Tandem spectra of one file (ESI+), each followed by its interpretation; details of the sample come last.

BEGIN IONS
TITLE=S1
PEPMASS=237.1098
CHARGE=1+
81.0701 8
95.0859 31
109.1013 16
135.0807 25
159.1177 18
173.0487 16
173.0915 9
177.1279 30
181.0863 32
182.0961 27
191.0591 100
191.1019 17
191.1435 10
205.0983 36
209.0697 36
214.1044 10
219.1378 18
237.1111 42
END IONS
Tentative composition C11H18NaO4+. This spectrum alone may not be enough to confirm it. Much of the strong signal is not assigned to this ion. RT 3.6 min.

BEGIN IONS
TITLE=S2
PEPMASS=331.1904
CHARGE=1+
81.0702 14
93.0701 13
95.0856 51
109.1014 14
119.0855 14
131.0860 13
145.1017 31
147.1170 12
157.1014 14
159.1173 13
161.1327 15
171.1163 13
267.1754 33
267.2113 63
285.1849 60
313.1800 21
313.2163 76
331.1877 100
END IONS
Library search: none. Formula: undetermined. Losses from the precursor: H2O to 313.1800, CH2O2 to 285.1849, CH2O2 + H2O to 267.1754. Small ions: 171.1163 C13H15+, 161.1327 C12H17+, 159.1173 C12H15+, 157.1014 C12H13+, 147.1170 C11H15+, 145.1017 C11H13+, 131.0860 C10H11+, 119.0855 C9H11+, 109.1014 C8H13+, 95.0856 C7H11+, 93.0701 C7H9+, 81.0702 C6H9+. RT 3.4 min.

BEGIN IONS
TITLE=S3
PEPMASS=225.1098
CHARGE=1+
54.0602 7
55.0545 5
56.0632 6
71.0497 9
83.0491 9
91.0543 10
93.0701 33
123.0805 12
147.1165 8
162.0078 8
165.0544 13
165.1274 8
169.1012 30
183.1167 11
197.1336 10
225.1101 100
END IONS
Tentative composition C10H18NaO4+. This spectrum alone may not be enough to confirm it. RT 3.7 min.

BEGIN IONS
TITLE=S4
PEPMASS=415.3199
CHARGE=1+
81.0702 26 C6H9+
93.0700 10 C7H9+
95.0857 27 C7H11+
105.0701 12 C8H9+
107.0857 32 C8H11+
109.1015 39 C8H13+
121.1012 11 C9H13+
133.0653 9 C9H9O+
145.1018 19 C11H13+
147.1167 11 C11H15+
159.1174 31 C12H15+
171.1167 19 C13H15+
173.1322 21 C13H17+
253.1956 31 C19H25+
271.2054 27 C19H27O+
379.3004 30 C27H39O+ (loss of 2 H2O)
397.3126 59
415.3227 100 C27H43O3+ precursor
END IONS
The ion is C27H43O3+. Likely class: Steroids and steroid derivatives. Confidence 1.00. RT 3.6 min.

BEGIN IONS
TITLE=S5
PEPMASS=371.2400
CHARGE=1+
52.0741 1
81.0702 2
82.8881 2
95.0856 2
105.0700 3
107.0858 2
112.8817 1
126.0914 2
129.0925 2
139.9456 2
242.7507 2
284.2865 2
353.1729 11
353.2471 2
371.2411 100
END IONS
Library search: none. Formula: undetermined. Small ions: 126.0914 C7H12NO+, 107.0858 C8H11+, 105.0700 C8H9+, 95.0856 C7H11+, 81.0702 C6H9+. RT 3.5 min.

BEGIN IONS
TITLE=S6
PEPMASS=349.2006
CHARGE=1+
81.0705 36 C6H9+
95.0861 33 C7H11+
107.0861 29 C8H11+
109.0653 34 C7H9O+
109.1017 37 C8H13+
119.0861 31 C9H11+
121.1016 36 C9H13+
145.1017 28 C11H13+
147.1175 29 C11H15+
157.1015 100 C12H13+
183.1173 33 C14H15+
195.1165 42
197.1336 36 C15H17+
209.1323 43
269.1891 49 C19H25O+ (loss of CH4O4)
287.2006 51 C19H27O2+ (loss of CH2O3)
315.2014 31
333.2070 61
END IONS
Ion C20H29O5+, likely [M+H]+ of C20H28O5; structure open. Confidence 0.82. RT 3.9 min.

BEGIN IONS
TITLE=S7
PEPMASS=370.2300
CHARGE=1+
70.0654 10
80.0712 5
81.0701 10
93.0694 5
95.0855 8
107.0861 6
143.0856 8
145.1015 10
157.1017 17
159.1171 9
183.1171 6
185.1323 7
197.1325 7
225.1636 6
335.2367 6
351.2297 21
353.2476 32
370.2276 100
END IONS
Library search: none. Formula: undetermined. Small ions: 159.1171 C12H15+, 157.1017 C12H13+, 145.1015 C11H13+, 143.0856 C11H11+, 107.0861 C8H11+, 95.0855 C7H11+, 93.0694 C7H9+, 81.0701 C6H9+, 70.0654 C4H8N+. Possible markers: 70.0654 (proline immonium). RT 3.6 min.

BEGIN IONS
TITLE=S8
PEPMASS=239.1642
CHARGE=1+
67.0546 37 C5H7+
87.0441 27 C4H7O2+
91.0543 21 C7H7+
93.0702 23 C7H9+
95.0856 29 C7H11+
99.0805 20 C6H11O+
105.0699 20 C8H9+
109.1009 38 C8H13+
119.0856 39 C9H11+
123.0803 34 C8H11O+
137.0963 25 C9H13O+
175.1485 40 C13H19+ (loss of CH2O2 + H2O)
177.1276 32 C12H17O+ (loss of C2H6O2)
180.1381 100
193.1588 28 C13H21O+ (loss of CH2O2)
221.1535 58 C14H21O2+ (loss of H2O)
222.1603 28
239.1643 21 C14H23O3+ precursor
END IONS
The ion is C14H23O3+. Confidence 1.00. RT 3.4 min.

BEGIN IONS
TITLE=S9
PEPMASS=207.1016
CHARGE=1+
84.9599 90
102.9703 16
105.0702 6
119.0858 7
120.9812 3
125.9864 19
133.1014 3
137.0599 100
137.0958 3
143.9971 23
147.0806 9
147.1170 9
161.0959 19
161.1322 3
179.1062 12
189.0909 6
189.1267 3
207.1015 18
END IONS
The ion is C12H15O3+. Another ion of the same compound would help confirm this. RT 3.4 min.

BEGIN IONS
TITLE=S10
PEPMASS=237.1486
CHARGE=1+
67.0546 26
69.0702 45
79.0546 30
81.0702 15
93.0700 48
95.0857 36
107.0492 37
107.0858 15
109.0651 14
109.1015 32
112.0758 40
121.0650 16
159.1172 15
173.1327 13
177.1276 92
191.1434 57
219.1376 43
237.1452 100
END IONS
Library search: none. Formula: undetermined. Losses from the precursor: H2O to 219.1376, CH2O2 to 191.1434, C2H4O2 to 177.1276, CH2O2 + H2O to 173.1327. Small ions: 173.1327 C13H17+, 159.1172 C12H15+, 121.0650 C8H9O+, 109.1015 C8H13+, 109.0651 C7H9O+, 107.0858 C8H11+, 107.0492 C7H7O+, 95.0857 C7H11+, 93.0700 C7H9+, 81.0702 C6H9+, 79.0546 C6H7+, 69.0702 C5H9+, 67.0546 C5H7+. RT 3.5 min.

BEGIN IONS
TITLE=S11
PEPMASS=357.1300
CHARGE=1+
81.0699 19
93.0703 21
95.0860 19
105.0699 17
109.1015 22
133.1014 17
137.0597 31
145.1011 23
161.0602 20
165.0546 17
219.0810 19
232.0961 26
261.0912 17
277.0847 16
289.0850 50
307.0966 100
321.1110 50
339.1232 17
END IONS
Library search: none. Formula: undetermined. Small ions: 145.1011 C11H13+, 133.1014 C10H13+, 109.1015 C8H13+, 105.0699 C8H9+, 95.0860 C7H11+, 93.0703 C7H9+, 81.0699 C6H9+. RT 4.0 min.

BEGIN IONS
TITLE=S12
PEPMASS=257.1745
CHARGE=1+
95.0858 22 C7H11+
97.0650 31 C6H9O+
105.0697 11 C8H9+
107.0853 12 C8H11+
113.0599 14 C6H9O2+
119.0854 12 C9H11+
131.0858 23 C10H11+
133.1013 23 C10H13+
140.0682 29
147.1168 26 C11H15+
169.1009 12 C13H13+ (loss of CH12O4)
171.1168 13 C13H15+ (loss of CH10O4)
173.1327 52 C13H17+ (loss of CH8O4)
193.1591 100 C13H21O+ (loss of CH2O2 + H2O)
211.1480 79
221.1539 58 C14H21O2+ (loss of 2 H2O)
229.1949 26
239.1811 25
END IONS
Tentative composition C14H25O4+. Confidence 0.52. RT 3.8 min.

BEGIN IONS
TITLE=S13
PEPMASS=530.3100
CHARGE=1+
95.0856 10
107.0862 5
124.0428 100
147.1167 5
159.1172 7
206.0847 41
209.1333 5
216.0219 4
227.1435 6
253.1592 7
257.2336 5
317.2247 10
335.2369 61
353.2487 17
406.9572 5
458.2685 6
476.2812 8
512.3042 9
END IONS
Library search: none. Formula: undetermined. Small ions: 159.1172 C12H15+, 107.0862 C8H11+, 95.0856 C7H11+. RT 3.7 min.

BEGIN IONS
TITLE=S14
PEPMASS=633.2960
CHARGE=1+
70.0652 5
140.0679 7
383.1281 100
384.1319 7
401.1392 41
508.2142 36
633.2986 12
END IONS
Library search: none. Ranked ion formulas (unconfirmed): C39H41N2O6+ 0.14. Small ions: 70.0652 C4H8N+. RT 3.9 min.

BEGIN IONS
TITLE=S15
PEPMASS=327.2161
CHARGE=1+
71.0859 21 C5H11+
81.0700 21 C6H9+
95.0857 15 C7H11+
97.0647 18 C6H9O+
99.0805 25 C6H11O+
107.0856 19 C8H11+
131.0857 25 C10H11+
135.0806 16 C9H11O+
141.1276 18 C9H17O+
149.0964 46 C10H13O+
159.1168 15 C12H15+
165.0909 17 C10H13O2+
177.0912 100 C11H13O2+
195.1015 72 C11H15O3+
253.1945 16
267.1743 66
273.1849 27 C18H25O2+ (loss of 3 H2O)
291.1950 37 C18H27O3+ (loss of 2 H2O)
END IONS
Tentative composition C18H31O5+. This scan alone may not settle the call. Confidence 0.85. RT 3.8 min.

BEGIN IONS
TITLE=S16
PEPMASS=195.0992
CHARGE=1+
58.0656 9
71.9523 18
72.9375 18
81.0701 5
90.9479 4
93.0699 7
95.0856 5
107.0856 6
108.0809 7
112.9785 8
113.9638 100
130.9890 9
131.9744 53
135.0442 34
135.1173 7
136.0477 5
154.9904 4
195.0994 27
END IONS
Tentative composition C9H16NaO3+. This spectrum alone may not be enough to confirm it. Much of the strong signal is not assigned to this ion. RT 3.4 min.

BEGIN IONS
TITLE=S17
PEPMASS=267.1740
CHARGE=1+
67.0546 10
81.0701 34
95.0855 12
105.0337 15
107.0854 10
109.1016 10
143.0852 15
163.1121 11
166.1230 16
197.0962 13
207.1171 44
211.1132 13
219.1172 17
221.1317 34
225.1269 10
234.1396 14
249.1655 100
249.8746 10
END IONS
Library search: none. Formula: undetermined. Losses from the precursor: C3H6 to 225.1269, C2H6O to 221.1317. Small ions: 163.1121 C11H15O+, 143.0852 C11H11+, 109.1016 C8H13+, 107.0854 C8H11+, 95.0855 C7H11+, 81.0701 C6H9+, 67.0546 C5H7+. RT 3.5 min.

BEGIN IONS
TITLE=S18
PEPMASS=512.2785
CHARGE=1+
85.8909 3
89.0598 16
93.0704 4
97.0434 3
133.0865 7
161.0345 3
177.1139 4
180.1020 100 C10H14NO2+
208.1005 45 C8H18NO3S+
287.2706 4 C16H35N2O2+
447.9136 4
END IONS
Tentative composition C25H42N3O6S+. Confidence 0.50. RT 3.5 min.

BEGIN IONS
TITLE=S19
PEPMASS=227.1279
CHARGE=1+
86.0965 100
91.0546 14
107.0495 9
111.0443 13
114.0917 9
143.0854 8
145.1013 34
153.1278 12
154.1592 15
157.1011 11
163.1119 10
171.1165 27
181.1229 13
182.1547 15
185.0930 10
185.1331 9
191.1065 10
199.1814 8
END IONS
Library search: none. Formula: undetermined. Losses from the precursor: 2 H2O to 191.1065, CH2O2 to 181.1229, CH2O2 + H2O to 163.1119, C2H2O3 to 153.1278. Small ions: 163.1119 C11H15O+, 153.1278 C10H17O+, 111.0443 C6H7O2+, 107.0495 C7H7O+, 91.0546 C7H7+, 86.0965 C5H12N+. Possible markers: 86.0965 (leucine or isoleucine immonium). RT 3.5 min.

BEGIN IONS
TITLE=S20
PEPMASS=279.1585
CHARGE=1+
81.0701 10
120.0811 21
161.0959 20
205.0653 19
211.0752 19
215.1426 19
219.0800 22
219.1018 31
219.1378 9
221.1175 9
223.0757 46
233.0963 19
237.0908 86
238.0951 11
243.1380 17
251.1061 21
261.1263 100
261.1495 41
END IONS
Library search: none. Formula: undetermined. Losses from the precursor: H2O to 261.1495, 2 H2O to 243.1380, CH2O2 + H2O to 215.1426. Small ions: 120.0811 C8H10N+, 81.0701 C6H9+. Possible markers: 120.0811 (phenylalanine immonium). RT 3.4 min.

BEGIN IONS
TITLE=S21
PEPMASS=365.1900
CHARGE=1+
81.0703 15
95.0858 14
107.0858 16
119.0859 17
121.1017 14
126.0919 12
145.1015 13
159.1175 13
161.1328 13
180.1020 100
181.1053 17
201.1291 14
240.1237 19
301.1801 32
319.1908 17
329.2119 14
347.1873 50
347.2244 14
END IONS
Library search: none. Formula: undetermined. Small ions: 161.1328 C12H17+, 159.1175 C12H15+, 145.1015 C11H13+, 126.0919 C7H12NO+, 121.1017 C9H13+, 119.0859 C9H11+, 107.0858 C8H11+, 95.0858 C7H11+, 81.0703 C6H9+. RT 4.1 min.

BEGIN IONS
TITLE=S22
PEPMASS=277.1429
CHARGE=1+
81.0702 11 C6H9+
93.0698 19 C7H9+
107.0858 21 C8H11+
121.1015 10 C9H13+
133.1012 17 C10H13+
135.0804 22 C9H11O+
147.1170 11 C11H15+
159.1173 39 C12H15+
163.0753 88 C10H11O2+
171.1170 33 C13H15+
185.1326 22 C14H17+ (loss of C2H4O4)
203.1067 38 C13H15O2+ (loss of C3H6O2)
213.1278 44 C15H17O+ (loss of CH2O2 + H2O)
213.1634 35
231.1379 56 C15H19O2+ (loss of CH2O2)
259.1327 41 C16H19O3+ (loss of H2O)
259.1701 20
277.1435 100 C16H21O4+ precursor
END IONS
The ion is C16H21O4+. This scan alone may not settle the call. Confidence 0.96. RT 3.6 min.

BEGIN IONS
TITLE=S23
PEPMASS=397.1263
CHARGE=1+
81.0707 6 C6H9+
99.0806 6 C6H11O+
105.0701 4 C8H9+
110.0716 7
143.0858 5 C11H11+
156.0774 6
190.1387 4
202.0600 100 C10H11NaO3+•
203.0644 5
226.8556 5
299.1628 20
315.1957 5
350.2451 8
376.6836 5
385.4266 5
397.1278 89 C20H22NaO7+ precursor
END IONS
Tentative composition C20H22NaO7+. This scan alone may not settle the call. Confidence 0.54. RT 3.4 min.
Candidates for C20H22O7 [M+Na]+, with the chance of each: Nortrachelogenin, COc1cc(CC2COC(=O)C2(O)Cc2ccc(O)c(OC)c2)ccc1O 27%; not listed 73%

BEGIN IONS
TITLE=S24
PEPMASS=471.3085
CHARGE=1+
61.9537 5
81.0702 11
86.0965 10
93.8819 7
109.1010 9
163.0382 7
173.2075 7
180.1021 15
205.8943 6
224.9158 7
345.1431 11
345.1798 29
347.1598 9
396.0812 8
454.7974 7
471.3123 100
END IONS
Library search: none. Formula: undetermined. Small ions: 109.1010 C8H13+, 86.0965 C5H12N+, 81.0702 C6H9+. Possible markers: 86.0965 (leucine or isoleucine immonium). RT 3.7 min.

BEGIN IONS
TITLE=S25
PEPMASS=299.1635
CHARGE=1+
85.0650 28 C5H9O+
93.0700 24 C7H9+
107.0492 51 C7H7O+
107.0855 46 C8H11+
109.1011 22 C8H13+
119.0858 19 C9H11+
121.1012 49 C9H13+
131.0856 47 C10H11+
133.1014 23 C10H13+
145.1013 51 C11H13+
147.1169 27 C11H15+
159.1172 26 C12H15+
171.1168 38 C13H15+
197.1334 34 C15H17+
211.1480 26 C16H19+ (loss of C3H4O3)
252.1829 27
253.1586 20 C18H21O+ (loss of CH2O2)
253.1949 100
END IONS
The ion is C19H23O3+. Confidence 0.99. RT 3.7 min.

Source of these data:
Organism: Rattus norvegicus
Instrument: Q Exactive
Preparation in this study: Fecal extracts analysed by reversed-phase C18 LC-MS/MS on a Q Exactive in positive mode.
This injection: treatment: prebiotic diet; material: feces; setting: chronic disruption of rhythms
Study: ONR Primary - Rat - fecal
Keywords: ONR, Stool, metabolomics, sleep, GNPS
Repository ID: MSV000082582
